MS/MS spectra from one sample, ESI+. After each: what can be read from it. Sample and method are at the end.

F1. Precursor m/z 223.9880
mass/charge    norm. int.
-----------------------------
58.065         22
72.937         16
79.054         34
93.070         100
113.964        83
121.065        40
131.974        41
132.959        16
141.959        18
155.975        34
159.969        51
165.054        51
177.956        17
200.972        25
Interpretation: Reads as inorganic or metal-containing ion. Estimated probability 0.80. Observed at 519 s.

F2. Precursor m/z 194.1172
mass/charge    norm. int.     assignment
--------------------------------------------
58.065         27             C3H8N+
107.049        13             C7H7O+
135.044        96             C8H7O2+
149.059        5              C9H9O2+
194.117        100            C11H16NO2+ precursor
Interpretation: [M]+ of C11H16NO2; best candidate, uncertain: (4-carboxyphenyl)methyl-trimethylazanium, C[N+](C)(C)Cc1ccc(C(=O)O)cc1. Estimated probability 0.58. Observed at 519 s.
Structure candidates for C11H16NO2 [M]+, most likely first: (4-carboxyphenyl)methyl-trimethylazanium, C[N+](C)(C)Cc1ccc(C(=O)O)cc1 58%; (3-carboxyphenyl)methyl-trimethylazanium, C[N+](C)(C)Cc1cccc(C(=O)O)c1 6%; none of these 36%

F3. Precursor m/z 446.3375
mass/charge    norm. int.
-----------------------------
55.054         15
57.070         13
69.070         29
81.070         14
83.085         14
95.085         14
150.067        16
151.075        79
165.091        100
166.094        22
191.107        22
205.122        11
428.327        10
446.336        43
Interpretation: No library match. Candidate ion formulas, none certain: C26H44N3O3+ (score 0.68, explains 91%); C24H49NO4P+ (score 0.31, explains 91%). Top candidate: [M+H]+ of C26H43N3O3. If C26H44N3O3+: main product ions: 428.327 C26H42N3O2+, 205.122 C13H17O2+, 191.107 C12H15O2+, 165.091 C10H13O2+, 151.075 C9H11O2+, 95.085 C7H11+, 83.085 C6H11+, 81.070 C6H9+, 69.070 C5H9+, 57.070 C4H9+, 55.054 C4H7+. Neutral losses: H2O to 428.327. Observed at 520 s.

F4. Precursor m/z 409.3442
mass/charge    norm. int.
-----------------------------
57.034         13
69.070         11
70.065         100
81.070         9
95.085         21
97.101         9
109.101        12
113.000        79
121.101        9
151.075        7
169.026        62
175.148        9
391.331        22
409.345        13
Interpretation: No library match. No formula scored well. Small ions: 151.075 C9H11O2+, 121.101 C9H13+, 109.101 C8H13+, 97.101 C7H13+, 95.085 C7H11+, 81.070 C6H9+, 70.065 C4H8N+, 69.070 C5H9+, 57.034 C3H5O+. Commonly read as 70.065 (proline immonium), though other structures fit. Observed at 520 s.

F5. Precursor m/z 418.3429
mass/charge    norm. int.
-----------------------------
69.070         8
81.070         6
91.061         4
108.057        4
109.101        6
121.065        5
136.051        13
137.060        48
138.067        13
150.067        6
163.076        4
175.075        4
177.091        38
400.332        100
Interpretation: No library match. Candidate ion formulas, none certain: C25H44N3O2+ (score 0.69, explains 94%). Top candidate: [M+H]+ of C25H43N3O2. If C25H44N3O2+: main product ions: 400.332 C25H42N3O+, 177.091 C11H13O2+, 175.075 C11H11O2+, 137.060 C8H9O2+, 121.065 C8H9O+, 109.101 C8H13+, 81.070 C6H9+, 69.070 C5H9+. Neutral losses: H2O to 400.332. Observed at 521 s.

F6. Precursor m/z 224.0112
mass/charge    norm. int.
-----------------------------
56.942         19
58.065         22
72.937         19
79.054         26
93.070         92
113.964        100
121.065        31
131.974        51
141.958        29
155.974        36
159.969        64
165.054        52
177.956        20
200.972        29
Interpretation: Reads as inorganic or metal-containing ion. A better scan would help confirm this. Estimated probability 0.78. Observed at 525 s.

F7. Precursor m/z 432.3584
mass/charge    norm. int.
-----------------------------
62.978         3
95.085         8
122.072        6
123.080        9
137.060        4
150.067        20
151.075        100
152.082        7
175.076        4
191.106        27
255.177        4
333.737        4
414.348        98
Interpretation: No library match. Candidate ion formulas, none certain: C26H46N3O2+ (score 0.30, explains 84%). Neutral losses: H2O to 414.348. Small ions: 123.080 C8H11O+, 95.085 C7H11+. Observed at 536 s.

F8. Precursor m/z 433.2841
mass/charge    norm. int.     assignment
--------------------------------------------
151.075        21             C9H11O2+
188.108        35             C12H14NO+
203.118        18             C12H15N2O+
214.122        7              C14H16NO+
216.139        32
231.148        22             C14H19N2O+
333.160        8              C21H21N2O2+
375.205        30             C24H27N2O2+
377.223        8              C24H29N2O2+
414.346        10
415.349        7
416.259        7              C28H34NO2+
418.258        6
433.284        100            C28H37N2O2+ precursor
Interpretation: [M+H]+ of C28H36N2O2, probably CCOc1ccc2c(c1)C(C)=CC(C)(C)N2c1cc(OCC)cc2c1NC(C)(C)C=C2C. Likely class: Quinolines and derivatives. Estimated probability 0.78. Observed at 538 s.
Structure candidates for C28H36N2O2 [M+H]+, most likely first: CCOc1ccc2c(c1)C(C)=CC(C)(C)N2c1cc(OCC)cc2c1NC(C)(C)C=C2C 78%; none of these 22%

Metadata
Species: Mus musculus
MS platform: Q Exactive
Sample metadata: extract: 70% methanol; genotype: wild type; material: feces
Title: BAAT knockout mouse metabolome
